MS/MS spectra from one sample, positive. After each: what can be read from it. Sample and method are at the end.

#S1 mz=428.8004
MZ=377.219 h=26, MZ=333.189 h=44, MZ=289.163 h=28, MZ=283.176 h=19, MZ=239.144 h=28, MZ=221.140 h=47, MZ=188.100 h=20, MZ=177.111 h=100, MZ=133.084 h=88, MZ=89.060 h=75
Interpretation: Small ions: 89.060 C4H9O2+. Often a marker: 89.060 (polyethylene glycol unit); isomers are possible. It comes off at 7.5 min.

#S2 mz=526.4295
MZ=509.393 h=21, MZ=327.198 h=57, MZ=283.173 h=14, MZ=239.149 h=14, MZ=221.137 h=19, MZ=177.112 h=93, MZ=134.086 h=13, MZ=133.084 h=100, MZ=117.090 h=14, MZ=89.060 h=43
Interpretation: Best ion formula, uncertain: C27H60NO8+. It comes off at 7.5 min.

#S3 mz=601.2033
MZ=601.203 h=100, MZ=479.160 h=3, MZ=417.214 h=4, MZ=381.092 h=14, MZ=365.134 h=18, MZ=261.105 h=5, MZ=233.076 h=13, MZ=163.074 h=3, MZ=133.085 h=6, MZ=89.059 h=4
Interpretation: Ion C32H34NaO10+, likely [M+Na]+ of C32H34O10; structure open. Another ion of the same compound would help confirm this. (p = 0.70). It comes off at 7.5 min.
Peak assignments: 89.059 C4H9O2+; 133.085 C6H13O3+; 163.074 C10H11O2+; 365.134 C20H22NaO5+; 381.092 C19H18NaO7+; 601.203 precursor

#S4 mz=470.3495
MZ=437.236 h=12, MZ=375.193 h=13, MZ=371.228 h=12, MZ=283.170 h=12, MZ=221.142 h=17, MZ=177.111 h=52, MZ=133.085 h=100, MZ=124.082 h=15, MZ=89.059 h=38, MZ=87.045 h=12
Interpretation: Small ions: 89.059 C4H9O2+, 87.045 C4H7O2+. Often a marker: 89.059 (polyethylene glycol unit); isomers are possible. It comes off at 7.4 min.

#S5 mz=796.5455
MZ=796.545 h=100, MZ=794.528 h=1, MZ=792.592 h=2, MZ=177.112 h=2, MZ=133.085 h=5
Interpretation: Best ion formula, uncertain: C44H79NO9P+. This scan alone may not settle the call. (p = 0.81). It comes off at 7.4 min.

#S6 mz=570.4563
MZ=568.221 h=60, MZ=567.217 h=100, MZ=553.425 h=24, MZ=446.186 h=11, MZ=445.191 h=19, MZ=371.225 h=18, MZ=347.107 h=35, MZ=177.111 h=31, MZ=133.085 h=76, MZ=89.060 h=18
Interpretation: The ion is C29H64NO9+. This scan alone may not settle the call. Some main peaks are unassigned, so the spectrum may be mixed. It comes off at 7.4 min.

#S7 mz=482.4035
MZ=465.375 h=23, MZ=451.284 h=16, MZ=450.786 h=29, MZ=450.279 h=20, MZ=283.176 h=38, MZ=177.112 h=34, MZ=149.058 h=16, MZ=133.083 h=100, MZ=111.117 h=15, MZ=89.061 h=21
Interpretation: The ion is C25H56NO7+. This scan alone may not settle the call. Some main peaks are unassigned, so the spectrum may be mixed. It comes off at 7.5 min.

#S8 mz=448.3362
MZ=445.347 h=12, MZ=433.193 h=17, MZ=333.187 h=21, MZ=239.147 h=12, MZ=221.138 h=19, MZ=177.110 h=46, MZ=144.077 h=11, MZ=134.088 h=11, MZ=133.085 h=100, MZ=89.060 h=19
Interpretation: Small ions: 133.085 C6H13O3+, 89.060 C4H9O2+. Often a marker: 133.085 (polyethylene glycol unit), 89.060 (polyethylene glycol unit); isomers are possible. It comes off at 7.4 min.

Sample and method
Species: Homo sapiens
Instrument: maXis
Study design: Swab samples from pediatric cystic fibrosis patients were profiled by LC-MS/MS for metabolomics.
Sample: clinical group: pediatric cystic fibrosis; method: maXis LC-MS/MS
Title: Pediatric CF samples
